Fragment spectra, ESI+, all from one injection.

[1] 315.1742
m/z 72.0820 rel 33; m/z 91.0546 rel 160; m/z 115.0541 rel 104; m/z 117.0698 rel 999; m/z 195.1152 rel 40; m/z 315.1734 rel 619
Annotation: Ion formula probably C23H23O+. RT = 89 s.
Annotated peaks: 91.0546 = C7H7+; 115.0541 = C9H7+; 117.0698 = C9H9+; 315.1734 = C23H23O+ precursor

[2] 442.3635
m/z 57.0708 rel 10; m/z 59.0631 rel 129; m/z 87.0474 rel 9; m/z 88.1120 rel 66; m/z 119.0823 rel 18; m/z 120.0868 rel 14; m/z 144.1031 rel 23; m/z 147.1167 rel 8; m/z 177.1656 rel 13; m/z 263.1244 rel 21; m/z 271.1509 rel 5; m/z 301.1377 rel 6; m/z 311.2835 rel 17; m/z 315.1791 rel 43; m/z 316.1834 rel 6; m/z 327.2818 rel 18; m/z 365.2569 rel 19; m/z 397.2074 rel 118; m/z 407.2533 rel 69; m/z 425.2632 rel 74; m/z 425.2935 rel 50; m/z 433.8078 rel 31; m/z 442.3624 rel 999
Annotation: Small ions: 147.1167 C11H15+, 88.1120 C5H14N+, 57.0708 C4H9+. Formula: undetermined. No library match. RT = 90 s

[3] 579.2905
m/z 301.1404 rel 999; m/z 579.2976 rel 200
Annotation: Ion formula C32H44NaO8+; adduct and structure open. This scan alone may not settle the call. RT = 91 s.
Annotated peaks: 301.1404 = C16H22NaO4+; 579.2976 = C32H44NaO8+ precursor

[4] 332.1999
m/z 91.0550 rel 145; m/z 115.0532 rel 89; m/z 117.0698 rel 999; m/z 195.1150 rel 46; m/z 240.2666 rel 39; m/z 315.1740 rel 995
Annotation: Ion formula probably C23H26NO+. RT = 93 s.
Annotated peaks: 91.0550 = C7H7+; 115.0532 = C9H7+; 117.0698 = C9H9+; 315.1740 = C23H23O+ (loss of NH3)

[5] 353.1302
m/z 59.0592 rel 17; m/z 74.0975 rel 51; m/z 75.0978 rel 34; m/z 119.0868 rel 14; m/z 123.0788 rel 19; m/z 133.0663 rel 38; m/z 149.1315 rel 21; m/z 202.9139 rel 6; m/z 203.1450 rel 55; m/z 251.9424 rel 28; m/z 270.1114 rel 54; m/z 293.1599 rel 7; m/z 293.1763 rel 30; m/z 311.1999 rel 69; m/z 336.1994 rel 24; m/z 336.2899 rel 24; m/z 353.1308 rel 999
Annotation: Ion formula probably C23H22KO+. Another ion of the same compound would help confirm this. RT = 94 s

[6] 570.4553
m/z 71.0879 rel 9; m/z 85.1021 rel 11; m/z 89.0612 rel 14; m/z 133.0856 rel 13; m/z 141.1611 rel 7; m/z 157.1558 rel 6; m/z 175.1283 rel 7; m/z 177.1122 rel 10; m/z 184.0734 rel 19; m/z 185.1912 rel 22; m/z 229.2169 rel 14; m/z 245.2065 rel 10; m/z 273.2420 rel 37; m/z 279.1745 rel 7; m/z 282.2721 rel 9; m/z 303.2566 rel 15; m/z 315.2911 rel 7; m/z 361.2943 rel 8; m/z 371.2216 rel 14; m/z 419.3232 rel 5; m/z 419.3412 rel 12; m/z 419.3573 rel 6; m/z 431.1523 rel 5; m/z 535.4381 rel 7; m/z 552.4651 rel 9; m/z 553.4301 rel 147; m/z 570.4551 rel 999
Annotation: Ion formula probably C29H64NO9+. RT = 96 s.
Annotated peaks: 85.1021 = C6H13+; 133.0856 = C6H13O3+; 177.1122 = C8H17O4+; 184.0734 = C9H12O4+•; 229.2169 = C14H29O2+; 273.2420 = C16H33O3+; 553.4301 = C29H61O9+ (loss of NH3); 570.4551 = C29H64NO9+ precursor
Possible structures for C29H60O9 [M+NH4]+ (probability): CCCCCCCCCCOCCOCCOCCOCCOCCOCCCOCCOCCOCC (in silico): 6%; CCCCCCCCCCOCCOCCOCCOCCOCCOCCOCCOCCOC(C)C: 4%; none of these: 90%

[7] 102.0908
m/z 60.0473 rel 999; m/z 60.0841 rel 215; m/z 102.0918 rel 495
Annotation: Ion formula probably C5H12NO+. RT = 97 s

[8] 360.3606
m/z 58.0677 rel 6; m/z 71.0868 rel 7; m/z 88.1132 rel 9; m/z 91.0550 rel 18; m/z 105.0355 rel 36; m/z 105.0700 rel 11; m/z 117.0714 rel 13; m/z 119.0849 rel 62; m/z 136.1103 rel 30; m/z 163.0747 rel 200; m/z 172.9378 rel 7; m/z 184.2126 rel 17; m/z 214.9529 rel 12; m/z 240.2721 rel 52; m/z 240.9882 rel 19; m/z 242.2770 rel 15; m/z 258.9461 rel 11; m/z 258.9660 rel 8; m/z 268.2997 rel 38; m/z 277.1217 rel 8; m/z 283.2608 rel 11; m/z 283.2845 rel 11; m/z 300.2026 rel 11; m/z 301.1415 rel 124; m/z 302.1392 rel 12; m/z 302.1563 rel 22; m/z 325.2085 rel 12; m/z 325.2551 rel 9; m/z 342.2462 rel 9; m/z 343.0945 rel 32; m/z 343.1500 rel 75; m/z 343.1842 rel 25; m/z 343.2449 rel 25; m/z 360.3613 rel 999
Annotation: Small ions: 119.0849 C9H11+, 105.0700 C8H9+, 91.0550 C7H7+. Formula: undetermined. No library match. RT = 98 s

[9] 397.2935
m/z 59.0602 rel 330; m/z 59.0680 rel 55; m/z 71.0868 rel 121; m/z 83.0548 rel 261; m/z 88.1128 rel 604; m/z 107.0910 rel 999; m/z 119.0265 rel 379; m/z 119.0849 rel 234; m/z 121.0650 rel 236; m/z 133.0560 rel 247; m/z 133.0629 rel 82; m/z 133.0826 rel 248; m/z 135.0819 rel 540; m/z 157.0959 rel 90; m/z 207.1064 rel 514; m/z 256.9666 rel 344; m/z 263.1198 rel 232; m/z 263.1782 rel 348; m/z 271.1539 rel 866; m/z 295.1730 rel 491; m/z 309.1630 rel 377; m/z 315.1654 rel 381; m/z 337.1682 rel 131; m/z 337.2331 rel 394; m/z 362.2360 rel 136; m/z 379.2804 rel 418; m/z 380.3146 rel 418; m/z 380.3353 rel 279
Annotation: Small ions: 121.0650 C8H9O+, 119.0849 C9H11+, 88.1128 C5H14N+, 59.0602 C2H7N2+. Formula: undetermined. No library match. RT = 98 s

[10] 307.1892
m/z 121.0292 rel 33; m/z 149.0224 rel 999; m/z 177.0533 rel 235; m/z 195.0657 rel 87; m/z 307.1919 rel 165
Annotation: Tentatively 2-O-(3-methylbutyl) 1-O-pentyl benzene-1,2-dicarboxylate, CCCCCOC(=O)c1ccccc1C(=O)OCCC(C)C or a related isomer (C18H26O4, [M+H]+). Likely class: Benzene and substituted derivatives. RT = 99 s.
Annotated peaks: 149.0224 = C8H5O3+; 177.0533 = C10H9O3+; 195.0657 = C10H11O4+; 307.1919 = C18H27O4+ precursor

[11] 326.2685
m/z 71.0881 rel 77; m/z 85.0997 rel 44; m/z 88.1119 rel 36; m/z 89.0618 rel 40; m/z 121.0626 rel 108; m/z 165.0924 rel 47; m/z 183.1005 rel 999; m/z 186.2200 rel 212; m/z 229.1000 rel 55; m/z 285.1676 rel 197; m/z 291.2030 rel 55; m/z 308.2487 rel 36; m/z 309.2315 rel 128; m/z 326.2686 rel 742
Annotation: Candidate ion formulas, none certain: C19H36NO3+, score 0.12. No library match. RT = 100 s

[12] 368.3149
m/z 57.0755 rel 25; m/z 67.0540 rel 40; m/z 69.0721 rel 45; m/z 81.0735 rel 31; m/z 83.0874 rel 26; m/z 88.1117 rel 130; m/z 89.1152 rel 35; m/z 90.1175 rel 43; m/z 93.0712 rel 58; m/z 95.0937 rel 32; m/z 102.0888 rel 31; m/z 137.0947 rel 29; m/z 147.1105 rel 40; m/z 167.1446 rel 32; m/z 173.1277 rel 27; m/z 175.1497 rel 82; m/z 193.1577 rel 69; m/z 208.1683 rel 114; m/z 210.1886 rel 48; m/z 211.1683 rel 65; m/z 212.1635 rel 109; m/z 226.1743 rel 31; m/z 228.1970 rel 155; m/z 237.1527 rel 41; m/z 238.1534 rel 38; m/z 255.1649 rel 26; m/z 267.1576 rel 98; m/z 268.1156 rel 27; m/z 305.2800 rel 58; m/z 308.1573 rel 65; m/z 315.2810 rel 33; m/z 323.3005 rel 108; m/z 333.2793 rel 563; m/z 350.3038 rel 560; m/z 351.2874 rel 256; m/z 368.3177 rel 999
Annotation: C22H42NO3+; most likely C22H41NO3 as [M+H]+. No structure assigned. RT = 100 s.
Annotated peaks: 67.0540 = C5H7+; 88.1117 = C5H14N+; 193.1577 = C13H21O+; 208.1683 = C13H22NO+; 211.1683 = C13H23O2+; 212.1635 = C12H22NO2+; 333.2793 = C22H37O2+ (loss of H2O + NH3); 350.3038 = C22H40NO2+ (loss of H2O); 351.2874 = C22H39O3+ (loss of NH3); 368.3177 = C22H42NO3+ precursor

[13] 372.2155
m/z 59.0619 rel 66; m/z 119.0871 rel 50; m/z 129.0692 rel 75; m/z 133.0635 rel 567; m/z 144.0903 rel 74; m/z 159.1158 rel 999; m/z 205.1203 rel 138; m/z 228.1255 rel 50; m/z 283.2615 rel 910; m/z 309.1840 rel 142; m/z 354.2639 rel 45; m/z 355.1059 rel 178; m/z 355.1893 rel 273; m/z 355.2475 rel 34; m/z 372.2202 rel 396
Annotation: Ion formula C22H30NO4+; adduct and structure open. RT = 100 s

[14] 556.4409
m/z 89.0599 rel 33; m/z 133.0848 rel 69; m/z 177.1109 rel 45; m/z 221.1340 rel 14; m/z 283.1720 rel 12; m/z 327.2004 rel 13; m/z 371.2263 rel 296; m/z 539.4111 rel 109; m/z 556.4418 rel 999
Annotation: [M+NH4]+ of C28H58O9; probably Octaethylene glycol monododecyl ether, CCCCCCCCCCCCOCCOCCOCCOCCOCCOCCOCCOCCO or a near isomer. Likely class: Organooxygen compounds. RT = 101 s.
Annotated peaks: 89.0599 = C4H9O2+; 133.0848 = C6H13O3+; 177.1109 = C8H17O4+; 327.2004 = C14H31O8+; 371.2263 = C16H35O9+; 556.4418 = C28H62NO9+ precursor
Possible structures for C28H58O9 [M+NH4]+ (probability): Octaethylene glycol monododecyl ether, CCCCCCCCCCCCOCCOCCOCCOCCOCCOCCOCCOCCO: 71%; none of these: 29%

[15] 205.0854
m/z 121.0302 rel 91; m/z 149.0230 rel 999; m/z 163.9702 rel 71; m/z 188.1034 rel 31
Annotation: [M+H-H2O]+ of C12H14O4; probably Monobutyl phthalate, CCCCOC(=O)c1ccccc1C(=O)O or a near isomer. Likely class: Benzene and substituted derivatives. RT = 102 s.
Annotated peaks: 149.0230 = C8H5O3+ (loss of C4H8)
Possible structures for C12H14O4 [M+H-H2O]+ (probability): Monobutyl phthalate, CCCCOC(=O)c1ccccc1C(=O)O: 39%; none of these: 61%

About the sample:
Run type: pooled QC
Method: positive mode QTOF lipidomics
Title: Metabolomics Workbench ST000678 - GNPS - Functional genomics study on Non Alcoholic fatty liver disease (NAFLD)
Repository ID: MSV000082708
